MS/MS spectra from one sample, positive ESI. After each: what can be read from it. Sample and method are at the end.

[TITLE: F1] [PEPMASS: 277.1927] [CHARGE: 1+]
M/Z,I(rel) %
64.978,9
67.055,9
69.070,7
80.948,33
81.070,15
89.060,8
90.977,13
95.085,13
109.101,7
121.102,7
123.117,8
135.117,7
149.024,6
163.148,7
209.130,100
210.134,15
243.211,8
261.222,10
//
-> Precursor loses C5H8 to 209.130. Small ions: 163.148 C12H19+, 135.117 C10H15+, 123.117 C9H15+, 121.102 C9H13+, 109.101 C8H13+, 95.085 C7H11+, 89.060 C4H9O2+, 81.070 C6H9+, 69.070 C5H9+, 67.055 C5H7+. No confident formula. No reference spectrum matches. RT 5.0 min.

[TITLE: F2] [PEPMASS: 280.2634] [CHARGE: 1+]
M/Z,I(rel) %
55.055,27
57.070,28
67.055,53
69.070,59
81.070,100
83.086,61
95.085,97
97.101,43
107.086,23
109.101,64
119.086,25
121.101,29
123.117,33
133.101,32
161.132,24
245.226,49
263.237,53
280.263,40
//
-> Composition C18H34NO+; not identified further. Confidence 1.00. RT 5.2 min.
Peaks: 55.055 C4H7+ | 57.070 C4H9+ | 67.055 C5H7+ | 69.070 C5H9+ | 81.070 C6H9+ | 83.086 C6H11+ | 95.085 C7H11+ | 97.101 C7H13+ | 107.086 C8H11+ | 109.101 C8H13+ | 119.086 C9H11+ | 121.101 C9H13+ | 123.117 C9H15+ | 133.101 C10H13+ | 245.226 C18H29+ | 263.237 C18H31O+ | 280.263 C18H34NO+ precursor

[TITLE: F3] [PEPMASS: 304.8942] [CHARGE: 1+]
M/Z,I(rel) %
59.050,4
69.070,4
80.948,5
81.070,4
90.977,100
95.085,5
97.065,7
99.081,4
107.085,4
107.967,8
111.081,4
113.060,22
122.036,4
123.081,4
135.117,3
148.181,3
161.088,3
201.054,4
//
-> Likely inorganic or metal-containing ion. Confidence 0.80. RT 3.8 min.

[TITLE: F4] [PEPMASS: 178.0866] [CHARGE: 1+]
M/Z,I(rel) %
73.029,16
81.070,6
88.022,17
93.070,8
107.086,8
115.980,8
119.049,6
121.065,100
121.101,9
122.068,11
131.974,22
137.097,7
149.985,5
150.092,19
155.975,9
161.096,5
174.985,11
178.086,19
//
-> Ion formula probably C10H12NO2+. Confidence 0.70. RT 2.6 min.
Peaks: 73.029 C3H5O2+ | 81.070 C6H9+ | 93.070 C7H9+ | 107.086 C8H11+ | 119.049 C8H7O+ | 121.065 C8H9O+ | 150.092 C9H12NO+ | 178.086 C10H12NO2+ precursor

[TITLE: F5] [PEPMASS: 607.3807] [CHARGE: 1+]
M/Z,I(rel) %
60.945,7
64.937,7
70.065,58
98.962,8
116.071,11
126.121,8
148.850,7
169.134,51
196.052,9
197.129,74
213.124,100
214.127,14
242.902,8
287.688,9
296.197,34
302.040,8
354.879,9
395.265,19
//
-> Tentatively CC(C)C(NC(=O)C1CCCN1)C(=O)NC(C(=O)NC(C(=O)N1CCCC1C(=O)N1CCCC1C(=O)O)C(C)C)C(C)C or a related isomer (C30H50N6O7, [M+H]+). Confidence 0.59. RT 2.6 min.
Peaks: 70.065 C4H8N+ | 116.071 C5H10NO2+ | 169.134 C9H17N2O+ | 197.129 C10H17N2O2+ | 213.124 C10H17N2O3+ | 296.197 C15H26N3O3+ | 302.040 C13H8N3O6+ | 395.265 C20H35N4O4+
Possible structures for C30H50N6O7 [M+H]+ (probability): 0.59 CC(C)C(NC(=O)C1CCCN1)C(=O)NC(C(=O)NC(C(=O)N1CCCC1C(=O)N1CCCC1C(=O)O)C(C)C)C(C)C | 0.41 none of these

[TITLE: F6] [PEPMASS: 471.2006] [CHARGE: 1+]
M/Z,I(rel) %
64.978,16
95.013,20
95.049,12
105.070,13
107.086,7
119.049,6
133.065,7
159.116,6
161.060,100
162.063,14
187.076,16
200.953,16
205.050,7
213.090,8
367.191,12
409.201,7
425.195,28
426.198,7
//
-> [M+H]+ of C26H30O8, probably Limonin, CC1(C)OC2CC(=O)OCC23C1CC(=O)C1(C)C3CCC2(C)C(c3ccoc3)OC(=O)C3OC321. Confidence 0.80. RT 4.2 min.
Peaks: 95.013 C5H3O2+ | 95.049 C6H7O+ | 105.070 C8H9+ | 107.086 C8H11+ | 119.049 C8H7O+ | 133.065 C9H9O+ | 159.116 C12H15+ | 161.060 C10H9O2+ | 187.076 C12H11O2+ | 205.050 C11H9O4+ | 213.090 C14H13O2+ | 367.191 C23H27O4+ | 409.201 C25H29O5+ | 425.195 C25H29O6+
Possible structures for C26H30O8 [M+H]+ (probability): 0.80 Limonin, CC1(C)OC2CC(=O)OCC23C1CC(=O)C1(C)C3CCC2(C)C(c3ccoc3)OC(=O)C3OC321 | 0.05 CC1(C)OC2CCC(=O)OC23C1CC(=O)C1(C)C3CCC2(C)C(c3ccoc3)OC(=O)C3OC321 | 0.15 none of these

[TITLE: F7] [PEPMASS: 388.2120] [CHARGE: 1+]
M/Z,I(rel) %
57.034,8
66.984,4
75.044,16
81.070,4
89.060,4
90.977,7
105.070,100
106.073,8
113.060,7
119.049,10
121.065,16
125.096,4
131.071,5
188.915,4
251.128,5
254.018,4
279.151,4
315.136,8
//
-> Small ions: 131.071 C6H11O3+, 121.065 C8H9O+, 113.060 C6H9O2+, 105.070 C8H9+, 75.044 C3H7O2+, 57.034 C3H5O+. No confident formula. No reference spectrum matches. RT 5.0 min.

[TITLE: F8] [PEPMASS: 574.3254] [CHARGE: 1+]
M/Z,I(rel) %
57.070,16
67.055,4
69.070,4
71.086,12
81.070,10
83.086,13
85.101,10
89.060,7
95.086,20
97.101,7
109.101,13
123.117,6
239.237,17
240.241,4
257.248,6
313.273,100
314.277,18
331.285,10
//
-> A weak lead: SQMG 16:0, C25H48O11S, [M+NH4]+. Confidence 0.57. RT 5.6 min.
Peaks: 57.070 C4H9+ | 67.055 C5H7+ | 69.070 C5H9+ | 71.086 C5H11+ | 81.070 C6H9+ | 83.086 C6H11+ | 85.101 C6H13+ | 89.060 C4H9O2+ | 95.086 C7H11+ | 97.101 C7H13+ | 109.101 C8H13+ | 123.117 C9H15+ | 239.237 C16H31O+ | 257.248 C16H33O2+ | 313.273 C19H37O3+ | 331.285 C19H39O4+

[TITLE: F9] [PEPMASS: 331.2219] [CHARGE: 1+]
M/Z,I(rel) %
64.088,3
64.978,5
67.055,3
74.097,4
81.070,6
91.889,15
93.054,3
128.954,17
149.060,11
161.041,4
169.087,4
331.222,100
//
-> Small ions: 93.054 C3H9O3+, 81.070 C6H9+, 74.097 C4H12N+, 67.055 C5H7+. No confident formula. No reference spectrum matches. RT 5.6 min.

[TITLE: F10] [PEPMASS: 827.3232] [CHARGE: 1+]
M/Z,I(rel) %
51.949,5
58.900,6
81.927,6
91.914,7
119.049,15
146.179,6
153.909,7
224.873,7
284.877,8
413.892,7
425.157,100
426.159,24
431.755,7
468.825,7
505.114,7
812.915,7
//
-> Likely formula C22H26O7 ([2M+Na]+, ion C44H52NaO14+). This ion alone may not settle the call. Confidence 0.71. RT 4.3 min.
Peaks: 119.049 C8H7O+ | 425.157 C22H26NaO7+ | 505.114 C27H21O10+

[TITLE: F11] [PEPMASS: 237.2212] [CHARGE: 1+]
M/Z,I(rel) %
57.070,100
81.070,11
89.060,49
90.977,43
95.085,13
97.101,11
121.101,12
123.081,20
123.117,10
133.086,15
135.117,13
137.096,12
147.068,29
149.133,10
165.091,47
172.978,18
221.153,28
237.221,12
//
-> Composition C16H29O+; not identified further. Some main peaks are unassigned, so the spectrum may be mixed. RT 5.4 min.

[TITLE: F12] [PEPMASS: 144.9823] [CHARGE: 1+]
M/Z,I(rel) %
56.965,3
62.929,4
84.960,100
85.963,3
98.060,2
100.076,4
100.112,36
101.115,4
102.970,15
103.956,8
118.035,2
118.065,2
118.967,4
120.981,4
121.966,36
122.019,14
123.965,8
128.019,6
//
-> Likely inorganic or metal-containing ion. Confidence 0.80. RT 9.0 min.

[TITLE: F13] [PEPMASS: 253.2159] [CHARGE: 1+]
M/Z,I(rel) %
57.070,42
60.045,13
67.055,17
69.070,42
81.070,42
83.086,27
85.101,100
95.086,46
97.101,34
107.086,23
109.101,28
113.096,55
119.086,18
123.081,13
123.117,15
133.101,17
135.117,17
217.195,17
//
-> [M+H-H2O]+ of C16H30O3; best candidate, uncertain: 10-keto palmitic acid, CCCCCCC(=O)CCCCCCCCC(=O)O. Class: Fatty Acyls. Confidence 0.56. RT 5.5 min.
Peaks: 57.070 C4H9+ | 67.055 C5H7+ | 69.070 C5H9+ | 81.070 C6H9+ | 83.086 C6H11+ | 85.101 C6H13+ | 95.086 C7H11+ | 97.101 C7H13+ | 107.086 C8H11+ | 109.101 C8H13+ | 113.096 C7H13O+ | 119.086 C9H11+ | 123.081 C8H11O+ | 123.117 C9H15+ | 133.101 C10H13+ | 135.117 C10H15+ | 217.195 C16H25+
Possible structures for C16H30O3 [M+H-H2O]+ (probability): 0.56 10-keto palmitic acid, CCCCCCC(=O)CCCCCCCCC(=O)O | 0.44 none of these

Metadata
Source: Homo sapiens
MS platform: Q Exactive
Material: stool
Clinical group: schizophrenia
Method: positive mode, Q Exactive
Project: Schizophrenia and aging study
